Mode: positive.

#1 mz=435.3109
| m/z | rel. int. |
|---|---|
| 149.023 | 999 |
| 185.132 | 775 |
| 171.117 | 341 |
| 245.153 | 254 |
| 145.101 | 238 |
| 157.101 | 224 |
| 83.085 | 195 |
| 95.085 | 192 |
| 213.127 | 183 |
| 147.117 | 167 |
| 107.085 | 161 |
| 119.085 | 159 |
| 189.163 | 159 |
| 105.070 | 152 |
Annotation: Tentative composition C26H43O5+. Another ion of the same compound would help confirm this. Confidence 0.53. Retention 443 s.
Peak assignments: 83.085 C6H11+ | 95.085 C7H11+ | 105.070 C8H9+ | 107.085 C8H11+ | 119.085 C9H11+ | 145.101 C11H13+ | 147.117 C11H15+ | 149.023 C8H5O3+ | 157.101 C12H13+ | 171.117 C13H15+ | 185.132 C14H17+ | 189.163 C14H21+ | 213.127 C15H17O+ | 245.153 C16H21O2+

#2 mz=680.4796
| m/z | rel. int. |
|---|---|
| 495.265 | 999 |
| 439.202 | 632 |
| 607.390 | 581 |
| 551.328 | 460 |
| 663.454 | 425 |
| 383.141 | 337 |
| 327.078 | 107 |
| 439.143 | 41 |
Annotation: [M+NH4]+ of C42H63O4P, probably Tris(2,4-di-tert-butylphenyl)phosphate, CC(C)(C)c1ccc(OP(=O)(Oc2ccc(C(C)(C)C)cc2C(C)(C)C)Oc2ccc(C(C)(C)C)cc2C(C)(C)C)c(C(C)(C)C)c1. Likely class: Organic phosphoric acids and derivatives. Confidence 0.84. Retention 517 s.
Ranked candidates for C42H63O4P [M+NH4]+: Tris(2,4-di-tert-butylphenyl)phosphate, CC(C)(C)c1ccc(OP(=O)(Oc2ccc(C(C)(C)C)cc2C(C)(C)C)Oc2ccc(C(C)(C)C)cc2C(C)(C)C)c(C(C)(C)C)c1 (84%) | something else (16%)
Peak assignments: 327.078 C18H16O4P+ | 383.141 C22H24O4P+ | 439.202 C26H32O4P+ | 495.265 C30H40O4P+ | 551.328 C34H48O4P+ | 607.390 C38H56O4P+ (C4H11N lost) | 663.454 C42H64O4P+ (NH3 lost)

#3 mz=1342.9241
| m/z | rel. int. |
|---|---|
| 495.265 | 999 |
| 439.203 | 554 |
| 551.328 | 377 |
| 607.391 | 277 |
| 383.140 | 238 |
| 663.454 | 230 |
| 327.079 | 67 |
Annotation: [2M+NH4]+ of C42H63O4P; best candidate, uncertain: Tris(2,4-di-tert-butylphenyl)phosphate, CC(C)(C)c1ccc(OP(=O)(Oc2ccc(C(C)(C)C)cc2C(C)(C)C)Oc2ccc(C(C)(C)C)cc2C(C)(C)C)c(C(C)(C)C)c1. Another ion of the same compound would help confirm this. Confidence 0.63. Retention 515 s.
Peak assignments: 327.079 C18H16O4P+ | 383.140 C22H24O4P+ | 439.203 C26H32O4P+ | 495.265 C30H40O4P+

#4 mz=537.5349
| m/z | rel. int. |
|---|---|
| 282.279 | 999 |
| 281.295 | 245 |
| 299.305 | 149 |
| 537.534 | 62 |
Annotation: [M+H]+ of C34H68N2O2; probably N-[2-(hexadecanoylamino)ethyl]hexadecanamide, CCCCCCCCCCCCCCCC(=O)NCCNC(=O)CCCCCCCCCCCCCCC or a near isomer. Confidence 0.73. Retention 533 s.
Ranked candidates for C34H68N2O2 [M+H]+: N-[2-(hexadecanoylamino)ethyl]hexadecanamide, CCCCCCCCCCCCCCCC(=O)NCCNC(=O)CCCCCCCCCCCCCCC (73%) | 2-hexyl-N-[2-(2-hexyldecanoylamino)ethyl]decanamide, CCCCCCCCC(CCCCCC)C(=O)NCCNC(=O)C(CCCCCC)CCCCCCCC (4%) | something else (23%)
Peak assignments: 281.295 C18H37N2+ | 282.279 C18H36NO+ | 299.305 C18H39N2O+ | 537.534 C34H69N2O2+ (precursor)

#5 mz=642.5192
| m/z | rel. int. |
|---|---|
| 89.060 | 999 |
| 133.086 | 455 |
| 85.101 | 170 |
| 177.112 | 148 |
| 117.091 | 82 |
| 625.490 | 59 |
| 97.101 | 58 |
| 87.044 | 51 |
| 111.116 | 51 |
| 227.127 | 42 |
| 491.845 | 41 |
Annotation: Low-mass fragments fit 133.086 C6H13O3+, 117.091 C6H13O2+, 111.116 C8H15+, 97.101 C7H13+, 89.060 C4H9O2+, 87.044 C4H7O2+, 85.101 C6H13+. Often a marker: 133.086 (polyethylene glycol unit), 89.060 (polyethylene glycol unit); isomers are possible. Retention 451 s.

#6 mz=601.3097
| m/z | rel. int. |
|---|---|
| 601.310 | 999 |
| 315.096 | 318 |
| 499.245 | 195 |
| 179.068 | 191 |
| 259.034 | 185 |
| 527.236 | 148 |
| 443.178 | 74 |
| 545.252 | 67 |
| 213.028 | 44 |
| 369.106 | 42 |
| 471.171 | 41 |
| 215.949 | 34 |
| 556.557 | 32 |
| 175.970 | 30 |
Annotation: Ion C28H51NaO10P+, likely [M+Na]+ of C28H51O10P; structure open. A better scan would help confirm this. Confidence 0.77. Retention 445 s.
Peak assignments: 179.068 C8H12NaO3+ | 213.028 C7H11NaO4P+ | 259.034 C8H13NaO6P+ | 315.096 C12H21NaO6P+ | 369.106 C15H23NaO7P+ | 443.178 C19H33NaO8P+ | 499.245 C25H40O8P+ | 527.236 C24H41NaO9P+ (C4H10O lost) | 601.310 C28H51NaO10P+ (precursor)

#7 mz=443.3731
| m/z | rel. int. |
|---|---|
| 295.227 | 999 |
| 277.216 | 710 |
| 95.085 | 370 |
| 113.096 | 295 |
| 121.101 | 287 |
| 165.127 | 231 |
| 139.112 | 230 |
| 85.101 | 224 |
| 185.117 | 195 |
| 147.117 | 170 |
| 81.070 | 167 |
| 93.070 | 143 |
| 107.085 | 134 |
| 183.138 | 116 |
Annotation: Low-mass fragments fit 165.127 C11H17O+, 147.117 C11H15+, 139.112 C9H15O+, 121.101 C9H13+, 113.096 C7H13O+, 107.085 C8H11+, 95.085 C7H11+, 93.070 C7H9+, 85.101 C6H13+, 81.070 C6H9+. Ranked ion formulas (unconfirmed): C26H51O5+ (77% of fragment height). Retention 461 s.

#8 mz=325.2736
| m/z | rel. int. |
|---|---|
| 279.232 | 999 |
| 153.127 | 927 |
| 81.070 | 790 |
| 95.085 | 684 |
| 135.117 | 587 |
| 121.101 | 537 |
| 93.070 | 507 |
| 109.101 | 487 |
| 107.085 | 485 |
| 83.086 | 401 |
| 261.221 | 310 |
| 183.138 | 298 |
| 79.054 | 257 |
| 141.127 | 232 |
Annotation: Ion C20H37O3+, likely [M+H]+ of C20H36O3; structure open. Confidence 0.99. Retention 451 s.
Peak assignments: 79.054 C6H7+ | 81.070 C6H9+ | 83.086 C6H11+ | 93.070 C7H9+ | 95.085 C7H11+ | 107.085 C8H11+ | 109.101 C8H13+ | 121.101 C9H13+ | 135.117 C10H15+ | 141.127 C9H17O+ | 153.127 C10H17O+ | 183.138 C11H19O2+ | 261.221 C18H29O+ (C2H8O2 lost) | 279.232 C18H31O2+ (C2H6O lost)

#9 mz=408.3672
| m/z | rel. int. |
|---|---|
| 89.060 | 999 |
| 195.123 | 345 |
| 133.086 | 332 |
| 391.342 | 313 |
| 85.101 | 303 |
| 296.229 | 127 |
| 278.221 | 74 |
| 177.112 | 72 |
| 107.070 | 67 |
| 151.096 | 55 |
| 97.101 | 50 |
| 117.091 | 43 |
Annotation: [M+NH4]+ of C22H46O5; a weak lead is 2-[2-[2-(2-tetradecoxyethoxy)ethoxy]ethoxy]ethanol, CCCCCCCCCCCCCCOCCOCCOCCOCCO or something close to it. Confidence 0.67. Retention 438 s.
Ranked candidates for C22H46O5 [M+NH4]+: 2-[2-[2-(2-tetradecoxyethoxy)ethoxy]ethoxy]ethanol, CCCCCCCCCCCCCCOCCOCCOCCOCCO (67%) | something else (33%)
Peak assignments: 85.101 C6H13+ | 97.101 C7H13+ | 107.070 C4H11O3+ | 117.091 C6H13O2+ | 151.096 C6H15O4+ | 195.123 C8H19O5+ | 391.342 C22H47O5+ (NH3 lost)

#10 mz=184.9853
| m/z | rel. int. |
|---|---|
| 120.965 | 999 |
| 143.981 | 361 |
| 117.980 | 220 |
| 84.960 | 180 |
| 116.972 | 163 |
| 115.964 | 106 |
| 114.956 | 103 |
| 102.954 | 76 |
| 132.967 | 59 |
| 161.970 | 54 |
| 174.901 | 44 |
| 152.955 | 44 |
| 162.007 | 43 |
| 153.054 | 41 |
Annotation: Likely inorganic or metal-containing ion. A better scan would help confirm this. Confidence 0.78. Retention 584 s.

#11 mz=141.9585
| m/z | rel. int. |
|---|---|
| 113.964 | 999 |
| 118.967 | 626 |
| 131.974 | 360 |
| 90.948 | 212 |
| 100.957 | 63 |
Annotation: Likely inorganic or metal-containing ion. Confidence 0.80. Retention 587 s.

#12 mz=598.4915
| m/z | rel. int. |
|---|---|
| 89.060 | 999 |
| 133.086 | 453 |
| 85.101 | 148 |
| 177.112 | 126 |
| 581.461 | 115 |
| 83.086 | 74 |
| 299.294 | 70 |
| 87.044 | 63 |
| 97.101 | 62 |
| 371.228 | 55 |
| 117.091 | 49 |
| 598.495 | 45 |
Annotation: [M+NH4]+ of C31H64O9; a weak lead is CCCCCCCCCCCCCCCOCCOCCOCCOCCOCCOCCOCCOCCO or something close to it. Likely class: Organooxygen compounds. Confidence 0.68. Retention 452 s.
Ranked candidates for C31H64O9 [M+NH4]+: CCCCCCCCCCCCCCCOCCOCCOCCOCCOCCOCCOCCOCCO (68%) | something else (32%)
Peak assignments: 83.086 C6H11+ | 85.101 C6H13+ | 87.044 C4H7O2+ | 97.101 C7H13+ | 117.091 C6H13O2+ | 299.294 C19H39O2+ | 371.228 C16H35O9+ | 581.461 C31H65O9+ (NH3 lost) | 598.495 C31H68NO9+ (precursor)

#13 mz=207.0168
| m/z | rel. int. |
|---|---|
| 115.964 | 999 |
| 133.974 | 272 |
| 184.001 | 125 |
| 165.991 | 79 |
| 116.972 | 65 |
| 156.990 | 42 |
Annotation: Likely inorganic or metal-containing ion. A better scan would help confirm this. Confidence 0.57. Retention 584 s.

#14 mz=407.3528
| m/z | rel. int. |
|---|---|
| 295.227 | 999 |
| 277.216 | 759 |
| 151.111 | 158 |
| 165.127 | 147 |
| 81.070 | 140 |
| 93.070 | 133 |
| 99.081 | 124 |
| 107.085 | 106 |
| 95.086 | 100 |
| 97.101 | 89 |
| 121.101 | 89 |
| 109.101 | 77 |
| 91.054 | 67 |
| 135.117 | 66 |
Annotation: Tentative composition C26H47O3+. Confidence 0.56. Retention 461 s.
Ranked candidates for C26H46O3 [M+H]+: 2-ethylhexyl 9-(5-pentylfuran-2-yl)nonanoate, CCCCCc1ccc(CCCCCCCCC(=O)OCC(CC)CCCC)o1 (10%) | 2-ethylhexyl 8-(5-hexylfuran-2-yl)octanoate, CCCCCCc1ccc(CCCCCCCC(=O)OCC(CC)CCCC)o1 (7%) | something else (83%)
Peak assignments: 81.070 C6H9+ | 91.054 C7H7+ | 93.070 C7H9+ | 95.086 C7H11+ | 97.101 C7H13+ | 99.081 C6H11O+ | 107.085 C8H11+ | 109.101 C8H13+ | 121.101 C9H13+ | 135.117 C10H15+ | 151.111 C10H15O+ | 165.127 C11H17O+ | 277.216 C18H29O2+ | 295.227 C18H31O3+

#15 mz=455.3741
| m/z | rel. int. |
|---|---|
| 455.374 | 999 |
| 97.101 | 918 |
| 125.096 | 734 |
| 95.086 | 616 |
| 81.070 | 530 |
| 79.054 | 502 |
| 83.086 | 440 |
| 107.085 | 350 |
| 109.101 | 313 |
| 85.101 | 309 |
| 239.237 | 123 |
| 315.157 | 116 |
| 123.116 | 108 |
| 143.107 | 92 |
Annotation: Tentative composition C27H51O5+. Another ion of the same compound would help confirm this. Confidence 0.59. Retention 466 s.
Peak assignments: 79.054 C6H7+ | 81.070 C6H9+ | 83.086 C6H11+ | 85.101 C6H13+ | 95.086 C7H11+ | 97.101 C7H13+ | 107.085 C8H11+ | 109.101 C8H13+ | 123.116 C9H15+ | 143.107 C8H15O2+ | 239.237 C16H31O+ | 455.374 C27H51O5+ (precursor)

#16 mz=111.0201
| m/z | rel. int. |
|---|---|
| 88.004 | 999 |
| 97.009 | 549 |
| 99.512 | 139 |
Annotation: Tentative composition C2H8O3P+. A better scan would help confirm this. Some main peaks are unassigned, so the spectrum may be mixed. Retention 526 s.

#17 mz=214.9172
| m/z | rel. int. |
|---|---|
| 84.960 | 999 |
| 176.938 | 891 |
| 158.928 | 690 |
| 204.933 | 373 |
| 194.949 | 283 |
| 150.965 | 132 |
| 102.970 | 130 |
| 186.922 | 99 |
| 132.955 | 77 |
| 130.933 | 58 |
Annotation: Likely inorganic or metal-containing ion. Confidence 0.80. Retention 587 s.

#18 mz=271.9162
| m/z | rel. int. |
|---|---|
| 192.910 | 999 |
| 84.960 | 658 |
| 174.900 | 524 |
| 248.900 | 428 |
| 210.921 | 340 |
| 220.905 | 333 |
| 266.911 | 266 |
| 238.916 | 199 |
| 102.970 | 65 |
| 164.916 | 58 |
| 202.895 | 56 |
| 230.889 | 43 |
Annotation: Likely inorganic or metal-containing ion. Confidence 0.80. Retention 586 s.

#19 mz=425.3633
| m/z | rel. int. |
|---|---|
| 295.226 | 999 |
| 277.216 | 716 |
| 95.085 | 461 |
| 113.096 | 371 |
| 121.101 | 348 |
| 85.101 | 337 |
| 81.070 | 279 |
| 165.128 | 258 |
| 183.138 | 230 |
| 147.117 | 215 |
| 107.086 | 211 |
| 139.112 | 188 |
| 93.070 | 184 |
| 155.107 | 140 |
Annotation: Ranked ion formulas (unconfirmed): C26H49O4+ (92% of fragment height). Assuming C26H49O4+: fragment formulas: 295.226 C18H31O3+, 183.138 C11H19O2+, 165.128 C11H17O+, 155.107 C9H15O2+, 147.117 C11H15+, 139.112 C9H15O+, 121.101 C9H13+, 113.096 C7H13O+, 107.086 C8H11+, 95.085 C7H11+, 93.070 C7H9+, 85.101 C6H13+, 81.070 C6H9+. Retention 462 s.

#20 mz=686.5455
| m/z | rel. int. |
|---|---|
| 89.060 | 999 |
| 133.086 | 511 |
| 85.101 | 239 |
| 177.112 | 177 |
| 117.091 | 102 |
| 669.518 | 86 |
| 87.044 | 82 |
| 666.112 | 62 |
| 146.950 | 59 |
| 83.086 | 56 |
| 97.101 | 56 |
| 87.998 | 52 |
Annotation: Low-mass fragments fit 133.086 C6H13O3+, 117.091 C6H13O2+, 97.101 C7H13+, 89.060 C4H9O2+, 87.044 C4H7O2+, 85.101 C6H13+, 83.086 C6H11+. Often a marker: 133.086 (polyethylene glycol unit), 89.060 (polyethylene glycol unit); isomers are possible. Retention 450 s.

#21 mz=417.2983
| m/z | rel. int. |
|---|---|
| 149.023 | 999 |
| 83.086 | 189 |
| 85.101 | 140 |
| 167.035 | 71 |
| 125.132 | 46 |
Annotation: Ion C26H41O4+, likely [M+H]+ of C26H40O4; structure open. Confidence 0.78. Retention 443 s.
Ranked candidates for C26H40O4 [M+H]+: CCCCCC=CCCOC(=O)c1ccccc1C(=O)OCCCCCCCCC (in silico) (13%) | something else (87%)
Peak assignments: 83.086 C6H11+ | 85.101 C6H13+ | 125.132 C9H17+ | 149.023 C8H5O3+ | 167.035 C8H7O4+

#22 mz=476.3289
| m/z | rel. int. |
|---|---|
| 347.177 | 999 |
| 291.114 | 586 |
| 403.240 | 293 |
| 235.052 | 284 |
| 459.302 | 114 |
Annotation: [M+NH4]+ of C28H43O3P; best candidate, uncertain: bis(2,4-ditert-butylphenyl) hydrogen phosphite, CC(C)(C)c1ccc(OP(O)Oc2ccc(C(C)(C)C)cc2C(C)(C)C)c(C(C)(C)C)c1. Confidence 0.57. Retention 501 s.
Ranked candidates for C28H43O3P [M+NH4]+: bis(2,4-ditert-butylphenyl) hydrogen phosphite, CC(C)(C)c1ccc(OP(O)Oc2ccc(C(C)(C)C)cc2C(C)(C)C)c(C(C)(C)C)c1 (57%) | something else (43%)
Peak assignments: 235.052 C12H12O3P+ | 291.114 C16H20O3P+ | 347.177 C20H28O3P+ | 403.240 C24H36O3P+ (C4H11N lost) | 459.302 C28H44O3P+ (NH3 lost)

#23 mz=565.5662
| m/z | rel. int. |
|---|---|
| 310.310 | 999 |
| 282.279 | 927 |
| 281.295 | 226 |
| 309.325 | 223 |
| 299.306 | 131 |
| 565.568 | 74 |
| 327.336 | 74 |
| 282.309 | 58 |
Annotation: [M+H]+ of C36H72N2O2; probably N-[2-(hexadecanoylamino)ethyl]octadecanamide, CCCCCCCCCCCCCCCCCC(=O)NCCNC(=O)CCCCCCCCCCCCCCC or a near isomer. Likely class: Fatty Acyls. Confidence 0.73. Retention 527 s.
Ranked candidates for C36H72N2O2 [M+H]+: N-[2-(hexadecanoylamino)ethyl]octadecanamide, CCCCCCCCCCCCCCCCCC(=O)NCCNC(=O)CCCCCCCCCCCCCCC (73%) | something else (27%)
Peak assignments: 281.295 C18H37N2+ | 282.279 C18H36NO+ | 299.306 C18H39N2O+ | 309.325 C20H41N2+ | 310.310 C20H40NO+ | 327.336 C20H43N2O+ | 565.568 C36H73N2O2+ (precursor)

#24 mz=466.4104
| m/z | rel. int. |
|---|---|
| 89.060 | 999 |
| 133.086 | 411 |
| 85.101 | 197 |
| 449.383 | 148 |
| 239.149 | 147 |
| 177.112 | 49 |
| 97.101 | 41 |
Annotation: [M+NH4]+ of C25H52O6; a weak lead is CCCCCCCCCCCCCCCOCCOCCOCCOCCOCCO or something close to it. Confidence 0.53. Retention 456 s.
Ranked candidates for C25H52O6 [M+NH4]+: CCCCCCCCCCCCCCCOCCOCCOCCOCCOCCO (53%) | something else (47%)
Peak assignments: 85.101 C6H13+ | 97.101 C7H13+ | 239.149 C10H23O6+ | 449.383 C25H53O6+ (NH3 lost)

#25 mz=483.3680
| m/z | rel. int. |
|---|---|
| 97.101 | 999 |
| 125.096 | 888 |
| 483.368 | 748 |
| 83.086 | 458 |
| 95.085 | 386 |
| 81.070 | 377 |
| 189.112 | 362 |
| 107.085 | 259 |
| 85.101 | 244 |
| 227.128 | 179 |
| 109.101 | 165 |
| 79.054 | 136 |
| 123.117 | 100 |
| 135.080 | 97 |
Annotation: Ranked ion formulas (unconfirmed): C28H51O6+ (93% of fragment height). If right, neutral C28H50O6, [M+H]+. Assuming C28H51O6+: assigned ions: 227.128 C12H19O4+, 189.112 C9H17O4+, 123.117 C9H15+, 109.101 C8H13+, 107.085 C8H11+, 97.101 C7H13+, 95.085 C7H11+, 85.101 C6H13+, 83.086 C6H11+, 81.070 C6H9+, 79.054 C6H7+. Retention 463 s.

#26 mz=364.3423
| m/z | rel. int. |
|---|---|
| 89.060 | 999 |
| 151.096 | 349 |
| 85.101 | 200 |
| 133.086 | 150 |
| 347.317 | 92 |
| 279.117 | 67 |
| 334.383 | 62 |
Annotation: [M+NH4]+ of C20H42O4; a weak lead is 2-[2-(2-tetradecoxyethoxy)ethoxy]ethanol, CCCCCCCCCCCCCCOCCOCCOCCO or something close to it. Confidence 0.61. Retention 440 s.
Ranked candidates for C20H42O4 [M+NH4]+: 2-[2-(2-tetradecoxyethoxy)ethoxy]ethanol, CCCCCCCCCCCCCCOCCOCCOCCO (61%) | something else (39%)
Peak assignments: 85.101 C6H13+ | 151.096 C6H15O4+

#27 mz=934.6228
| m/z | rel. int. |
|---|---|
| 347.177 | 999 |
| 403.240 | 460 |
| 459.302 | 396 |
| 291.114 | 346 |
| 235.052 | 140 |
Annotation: [2M+NH4]+ of C28H43O3P; best candidate, uncertain: bis(2,4-ditert-butylphenyl) hydrogen phosphite, CC(C)(C)c1ccc(OP(O)Oc2ccc(C(C)(C)C)cc2C(C)(C)C)c(C(C)(C)C)c1. Likely class: Benzene and substituted derivatives. Another ion of the same compound would help confirm this. Confidence 0.53. Retention 501 s.
Peak assignments: 235.052 C12H12O3P+ | 291.114 C16H20O3P+ | 347.177 C20H28O3P+ | 403.240 C24H36O3P+ | 459.302 C28H44O3P+

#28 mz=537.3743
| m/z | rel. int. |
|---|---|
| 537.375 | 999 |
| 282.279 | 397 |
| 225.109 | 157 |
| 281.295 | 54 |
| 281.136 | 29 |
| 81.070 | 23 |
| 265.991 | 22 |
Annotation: Tentative composition C29H54NaO7+. Retention 499 s.

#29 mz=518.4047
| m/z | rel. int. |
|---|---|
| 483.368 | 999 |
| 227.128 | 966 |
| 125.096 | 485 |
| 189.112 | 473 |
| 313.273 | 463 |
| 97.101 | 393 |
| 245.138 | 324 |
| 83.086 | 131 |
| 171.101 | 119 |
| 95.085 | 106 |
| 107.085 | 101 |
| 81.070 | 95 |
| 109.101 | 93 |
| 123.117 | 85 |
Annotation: Tentative composition C28H56NO7+. Retention 465 s.
Peak assignments: 81.070 C6H9+ | 83.086 C6H11+ | 95.085 C7H11+ | 97.101 C7H13+ | 107.085 C8H11+ | 109.101 C8H13+ | 123.117 C9H15+ | 171.101 C9H15O3+ | 189.112 C9H17O4+ | 227.128 C12H19O4+ | 245.138 C12H21O5+ | 313.273 C19H37O3+ | 483.368 C28H51O6+ (H2O + NH3 lost)

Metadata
Study organism: Homo sapiens
Instrument: Q Exactive
Setting: house
Material: surface swab
Extract: ethanol
Title: Homechem LCMS data
Keywords: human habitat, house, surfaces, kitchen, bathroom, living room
